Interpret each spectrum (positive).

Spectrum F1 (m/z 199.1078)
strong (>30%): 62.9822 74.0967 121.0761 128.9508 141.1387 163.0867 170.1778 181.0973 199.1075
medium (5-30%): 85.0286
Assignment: Ion formula probably C9H15N2O3+. Eluted at 4.4 min.

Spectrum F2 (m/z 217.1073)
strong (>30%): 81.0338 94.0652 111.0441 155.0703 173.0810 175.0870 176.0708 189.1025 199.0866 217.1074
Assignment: By mass alone: 173.0810 C8H13O4+, 155.0703 C8H11O3+, 111.0441 C6H7O2+, 94.0652 C6H8N+, 81.0338 C5H5O+. Eluted at 9.9 min.

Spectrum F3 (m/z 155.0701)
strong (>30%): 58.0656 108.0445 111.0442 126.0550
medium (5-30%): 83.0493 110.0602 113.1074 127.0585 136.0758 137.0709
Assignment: C8H11O3+; most likely C8H10O3 as [M+H]+. No structure assigned. Much of the strong signal is not assigned to this ion. Eluted at 3.3 min.

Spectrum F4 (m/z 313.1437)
strong (>30%): 91.0543 [C7H7+] 149.0236 [C8H5O3+]
medium (5-30%): 57.0704 [C4H9+] 71.0859 [C5H11+] 92.0576 95.0856 [C7H11+] 98.9843 99.0806 [C6H11O+] 147.1171 [C11H15+] 279.2318
Assignment: [M+H]+ of C19H20O4; probably Benzyl butyl phthalate, CCCCOC(=O)c1ccccc1C(=O)OCc1ccccc1 or a near isomer. Confidence 0.89. Eluted at 5.5 min.
Possible structures for C19H20O4 [M+H]+ (probability): Benzyl butyl phthalate, CCCCOC(=O)c1ccccc1C(=O)OCc1ccccc1 (89%); none of these (11%)

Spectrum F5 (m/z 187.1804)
strong (>30%): 70.0654 [C4H8N+] 72.0811 [C4H10N+] 98.0965 [C6H12N+ (loss of C4H11NO)] 100.1122 [C6H14N+ (loss of C4H9NO)] 187.1805 [C10H23N2O+ precursor]
medium (5-30%): 115.1230 [C6H15N2+ (loss of C4H8O)] 116.1069 [C6H14NO+ (loss of C4H9N)] 116.9518 119.9752 143.1544 [C8H19N2+ (loss of C2H4O)]
Assignment: Ion formula probably C10H23N2O+. Confidence 0.82. Eluted at 7.0 min.

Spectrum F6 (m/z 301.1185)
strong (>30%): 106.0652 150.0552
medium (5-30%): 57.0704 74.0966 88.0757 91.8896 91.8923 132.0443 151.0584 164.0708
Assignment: Formula candidates: C16H17N2O4+, score 0.68. Top candidate: [M+H]+ of C16H16N2O4. If C16H17N2O4+: main product ions: 164.0708 C9H10NO2+, 150.0552 C8H8NO2+, 132.0443 C8H6NO+, 106.0652 C7H8N+, 88.0757 C4H10NO+, 57.0704 C4H9+. Eluted at 5.0 min.

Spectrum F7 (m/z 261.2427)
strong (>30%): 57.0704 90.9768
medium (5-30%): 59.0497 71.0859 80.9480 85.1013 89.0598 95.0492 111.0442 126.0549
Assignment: Ion formula probably C15H33O3+. Eluted at 5.6 min.

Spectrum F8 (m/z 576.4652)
strong (>30%): 91.8917 105.0006 [C3H5O2S+]
medium (5-30%): 57.0704 [C4H9+] 69.0702 [C5H9+] 71.0859 [C5H11+] 73.0287 [C3H5O2+] 83.0857 [C6H11+] 85.1013 [C6H13+] 97.1012 [C7H13+] 258.2653
Assignment: C32H66NO5S+; most likely C32H62O5S as [M+NH4]+. No structure assigned. Class: Carboxylic acids and derivatives. Confidence 0.87. Eluted at 7.9 min.
Possible structures for C32H62O5S [M+NH4]+ (probability): CCCCCCCCCCCCCCOC(=O)CCS(=O)CCC(=O)OCCCCCCCCCCCC (in silico) (20%); none of these (80%)

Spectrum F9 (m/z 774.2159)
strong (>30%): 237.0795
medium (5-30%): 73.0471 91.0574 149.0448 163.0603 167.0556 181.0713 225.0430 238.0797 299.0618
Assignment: By mass alone: 163.0603 C6H11O5+, 149.0448 C5H9O5+. Eluted at 7.9 min.

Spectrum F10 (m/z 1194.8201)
strong (>30%): 219.1746 [C15H23O+ (piece *Cc1cc(C(C)(C)C)c(O)c(C(C)(C)C)c1)]
medium (5-30%): 83.0491 [C5H7O+] 107.0493 [C7H7O+ hydroxybenzyl] 149.0599 [C9H9O2+] 163.1117 [C11H15O+] 205.1225 [C13H17O2+] 220.1776 259.1694 [C17H23O2+] 260.1729 900.9705
Assignment: Likely Antioxidant 1010, CC(C)(C)c1cc(CCC(=O)OCC(COC(=O)CCc2cc(C(C)(C)C)c(O)c(C(C)(C)C)c2)(COC(=O)CCc2cc(C(C)(C)C)c(O)c(C(C)(C)C)c2)COC(=O)CCc2cc(C(C)(C)C)c(O)c(C(C)(C)C)c2)cc(C(C)(C)C)c1O (C73H108O12, [M+NH4]+). Confidence 0.70. Eluted at 5.6 min.
Possible structures for C73H108O12 [M+NH4]+ (probability): Antioxidant 1010, CC(C)(C)c1cc(CCC(=O)OCC(COC(=O)CCc2cc(C(C)(C)C)c(O)c(C(C)(C)C)c2)(COC(=O)CCc2cc(C(C)(C)C)c(O)c(C(C)(C)C)c2)COC(=O)CCc2cc(C(C)(C)C)c(O)c(C(C)(C)C)c2)cc(C(C)(C)C)c1O (70%); none of these (30%)

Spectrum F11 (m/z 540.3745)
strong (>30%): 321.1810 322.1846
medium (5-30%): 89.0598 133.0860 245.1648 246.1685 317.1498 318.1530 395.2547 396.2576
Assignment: Ion formula probably C26H54NO10+. This spectrum alone may not be enough to confirm it. Eluted at 6.3 min.

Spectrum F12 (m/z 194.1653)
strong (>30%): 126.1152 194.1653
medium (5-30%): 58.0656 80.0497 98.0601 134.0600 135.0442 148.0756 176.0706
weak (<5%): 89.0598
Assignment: By mass alone: 80.0497 C5H6N+, 58.0656 C3H8N+. Eluted at 1.1 min.

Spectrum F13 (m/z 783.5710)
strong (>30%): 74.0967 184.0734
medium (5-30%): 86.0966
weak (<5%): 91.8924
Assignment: A weak lead: PC 34:1, C42H82NO8P, [M+Na]+. The selected precursor is its M+1 isotope peak. Confidence 0.66. Eluted at 7.1 min.

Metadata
Source: Homo sapiens
Instrument: Q Exactive
Material: human milk
MassIVE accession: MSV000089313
